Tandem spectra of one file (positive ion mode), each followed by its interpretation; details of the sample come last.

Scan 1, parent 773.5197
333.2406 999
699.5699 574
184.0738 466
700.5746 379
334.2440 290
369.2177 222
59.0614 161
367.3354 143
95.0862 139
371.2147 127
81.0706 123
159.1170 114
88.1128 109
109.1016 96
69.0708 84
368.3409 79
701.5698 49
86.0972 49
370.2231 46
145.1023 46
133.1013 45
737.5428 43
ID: Fragments with one fitting formula: 109.1016 C8H13+, 95.0862 C7H11+, 88.1128 C5H14N+, 81.0706 C6H9+, 69.0708 C5H9+, 59.0614 C2H7N2+. Retention time: 15.3 min.

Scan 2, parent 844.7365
59.0613 999
573.4891 520 <C37H65O4+>
81.0707 479 <C6H9+>
547.4731 438 <C35H63O4+>
95.0862 423 <C7H11+>
67.0551 353 <C5H7+>
88.1128 297
69.0707 273 <C5H9+>
109.1018 228 <C8H13+>
83.0863 199 <C6H11+>
121.1015 184 <C9H13+>
93.0706 173 <C7H9+>
574.4924 159
97.1018 142 <C7H13+>
135.1173 135 <C10H15+>
548.4747 121
107.0862 115 <C8H11+>
184.0736 114
79.0550 108 <C6H7+>
123.1171 92 <C9H15+>
133.1015 78 <C10H13+>
71.0862 67 <C5H11+>
ID: Composition C53H98NO6+; not identified further. Estimated probability 0.98. Retention time: 15.7 min.

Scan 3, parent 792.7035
367.3374 999 <C27H43+>
95.0862 966 <C7H11+>
159.1171 779 <C12H15+>
81.0707 769 <C6H9+>
59.0613 679
69.0708 670 <C5H9+>
403.3135 655
83.0863 559 <C6H11+>
71.0864 530 <C5H11+>
109.1017 520 <C8H13+>
57.0708 467 <C4H9+>
67.0551 443 <C5H7+>
521.4582 419 <C33H61O4+>
405.3119 412
97.1021 387 <C7H13+>
111.1175 380 <C8H15+>
519.4382 347
107.0862 341 <C8H11+>
577.5214 336 <C37H69O4+>
121.1018 315 <C9H13+>
241.1944 312 <C18H25+>
133.1017 290 <C10H13+>
ID: Ion formula probably C49H94NO6+. Estimated probability 0.78. Retention time: 15.9 min.

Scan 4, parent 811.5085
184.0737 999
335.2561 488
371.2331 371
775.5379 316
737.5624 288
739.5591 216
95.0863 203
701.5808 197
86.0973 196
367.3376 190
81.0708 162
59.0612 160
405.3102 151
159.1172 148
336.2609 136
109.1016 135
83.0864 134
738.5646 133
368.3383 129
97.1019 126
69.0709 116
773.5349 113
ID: Losses from the precursor: HCl to 775.5379. Fragments with one fitting formula: 109.1016 C8H13+, 97.1019 C7H13+, 95.0863 C7H11+, 86.0973 C5H12N+, 83.0864 C6H11+, 81.0708 C6H9+, 69.0709 C5H9+, 59.0612 C2H7N2+. Retention time: 16.4 min.

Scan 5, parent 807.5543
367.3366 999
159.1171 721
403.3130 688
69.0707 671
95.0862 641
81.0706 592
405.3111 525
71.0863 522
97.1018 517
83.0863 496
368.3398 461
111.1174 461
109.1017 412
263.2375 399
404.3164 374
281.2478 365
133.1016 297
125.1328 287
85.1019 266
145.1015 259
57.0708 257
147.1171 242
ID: Fragments with one fitting formula: 125.1328 C9H17+, 111.1174 C8H15+, 109.1017 C8H13+, 97.1018 C7H13+, 95.0862 C7H11+, 85.1019 C6H13+, 83.0863 C6H11+, 81.0706 C6H9+, 71.0863 C5H11+, 69.0707 C5H9+, 57.0708 C4H9+. Retention time: 16.4 min.

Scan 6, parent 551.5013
551.5041 999 <C35H67O4+ (precursor)>
95.0862 376 <C7H11+>
71.0864 338 <C5H11+>
57.0708 311 <C4H9+>
85.1019 250 <C6H13+>
81.0706 179 <C6H9+>
109.1016 167 <C8H13+>
83.0864 149 <C6H11+>
67.0551 128 <C5H7+>
69.0707 126 <C5H9+>
239.2373 85 <C16H31O+>
91.9342 80
123.1173 76 <C9H15+>
91.9279 61
97.1016 34 <C7H13+>
59.0611 20
441.0703 20
352.8195 19
137.1326 19 <C10H17+>
58.0660 19
394.0577 19
266.1904 17
ID: Ion formula probably C35H67O4+. Retention time: 16.5 min.

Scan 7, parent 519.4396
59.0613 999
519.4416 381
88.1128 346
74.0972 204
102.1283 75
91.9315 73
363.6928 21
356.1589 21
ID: Composition C31H60NaO4+; not identified further. Another ion of the same compound would help confirm this. Much of the strong signal is not assigned to this ion. Retention time: 18.8 min.

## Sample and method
Sample origin: Homo sapiens
Instrument: Q-Exactive
Study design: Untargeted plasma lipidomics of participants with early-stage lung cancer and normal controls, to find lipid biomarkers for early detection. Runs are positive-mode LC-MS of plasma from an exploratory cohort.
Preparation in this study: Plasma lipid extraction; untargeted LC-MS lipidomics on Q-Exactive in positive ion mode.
Method: positive mode LC-MS, Q-Exactive
Material: plasma
Clinical group: normal control
Data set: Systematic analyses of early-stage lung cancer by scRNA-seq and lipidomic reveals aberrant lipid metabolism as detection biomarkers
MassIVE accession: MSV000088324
